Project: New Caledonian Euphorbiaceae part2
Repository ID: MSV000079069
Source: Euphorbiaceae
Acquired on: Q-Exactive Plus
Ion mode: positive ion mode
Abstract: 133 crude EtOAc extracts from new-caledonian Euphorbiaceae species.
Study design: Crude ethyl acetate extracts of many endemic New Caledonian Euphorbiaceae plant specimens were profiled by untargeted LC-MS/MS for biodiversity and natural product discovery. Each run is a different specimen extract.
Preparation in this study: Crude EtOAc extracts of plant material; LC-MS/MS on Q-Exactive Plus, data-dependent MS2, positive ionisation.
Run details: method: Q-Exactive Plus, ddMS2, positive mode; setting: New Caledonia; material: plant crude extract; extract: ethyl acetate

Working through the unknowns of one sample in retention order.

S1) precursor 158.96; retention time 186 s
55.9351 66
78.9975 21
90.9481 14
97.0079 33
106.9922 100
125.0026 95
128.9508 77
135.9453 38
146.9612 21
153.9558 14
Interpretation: Reads as inorganic or metal-containing ion.

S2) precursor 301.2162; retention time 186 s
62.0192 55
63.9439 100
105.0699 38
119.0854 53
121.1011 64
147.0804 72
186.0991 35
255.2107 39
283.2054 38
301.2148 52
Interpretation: Small ions: 119.0854 C9H11+, 105.0699 C8H9+.

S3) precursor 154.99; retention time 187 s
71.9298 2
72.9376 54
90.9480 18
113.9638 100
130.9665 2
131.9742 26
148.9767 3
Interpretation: Reads as inorganic or metal-containing ion.

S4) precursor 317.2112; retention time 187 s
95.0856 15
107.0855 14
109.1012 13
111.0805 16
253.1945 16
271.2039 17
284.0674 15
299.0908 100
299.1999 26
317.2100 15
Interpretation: Small ions: 111.0805 C7H11O+, 109.1012 C8H13+, 107.0855 C8H11+, 95.0856 C7H11+.

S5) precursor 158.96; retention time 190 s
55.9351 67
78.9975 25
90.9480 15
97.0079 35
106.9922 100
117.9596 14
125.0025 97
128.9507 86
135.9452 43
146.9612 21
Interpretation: Reads as inorganic or metal-containing ion.

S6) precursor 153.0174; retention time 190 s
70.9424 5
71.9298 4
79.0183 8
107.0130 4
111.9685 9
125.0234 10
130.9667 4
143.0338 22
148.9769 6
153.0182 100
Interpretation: Small ions: 125.0234 C6H5O3+, 79.0183 C5H3O+.

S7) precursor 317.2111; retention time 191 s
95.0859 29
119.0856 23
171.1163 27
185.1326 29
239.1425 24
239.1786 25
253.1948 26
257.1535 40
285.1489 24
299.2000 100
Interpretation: Small ions: 119.0856 C9H11+, 95.0859 C7H11+.

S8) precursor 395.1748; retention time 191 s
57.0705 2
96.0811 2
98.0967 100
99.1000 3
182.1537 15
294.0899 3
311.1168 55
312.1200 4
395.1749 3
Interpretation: Small ions: 98.0967 C6H12N+.

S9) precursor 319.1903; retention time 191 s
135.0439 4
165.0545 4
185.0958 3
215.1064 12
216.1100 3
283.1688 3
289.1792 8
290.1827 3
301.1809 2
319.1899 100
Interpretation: No annotation.

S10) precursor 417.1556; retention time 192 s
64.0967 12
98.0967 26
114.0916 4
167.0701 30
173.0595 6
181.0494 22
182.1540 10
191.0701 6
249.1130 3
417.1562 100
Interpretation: Small ions: 114.0916 C6H12NO+, 98.0967 C6H12N+.

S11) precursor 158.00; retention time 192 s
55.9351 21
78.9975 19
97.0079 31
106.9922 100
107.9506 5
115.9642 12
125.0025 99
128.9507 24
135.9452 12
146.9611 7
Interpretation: Reads as inorganic or metal-containing ion.

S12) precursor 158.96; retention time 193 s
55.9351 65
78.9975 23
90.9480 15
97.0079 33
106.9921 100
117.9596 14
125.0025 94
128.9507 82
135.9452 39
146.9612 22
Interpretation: Reads as inorganic or metal-containing ion.

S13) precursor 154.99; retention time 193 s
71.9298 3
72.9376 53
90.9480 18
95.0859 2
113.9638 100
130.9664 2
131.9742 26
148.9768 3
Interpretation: Reads as inorganic or metal-containing ion.

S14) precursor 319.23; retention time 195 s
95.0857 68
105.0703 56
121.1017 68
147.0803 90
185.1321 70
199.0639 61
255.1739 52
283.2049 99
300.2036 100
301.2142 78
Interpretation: Small ions: 105.0703 C8H9+, 95.0857 C7H11+.

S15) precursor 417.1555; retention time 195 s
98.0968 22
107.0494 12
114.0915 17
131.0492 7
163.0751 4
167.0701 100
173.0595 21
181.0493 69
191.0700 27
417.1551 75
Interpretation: Small ions: 114.0915 C6H12NO+, 107.0494 C7H7O+, 98.0968 C6H12N+.
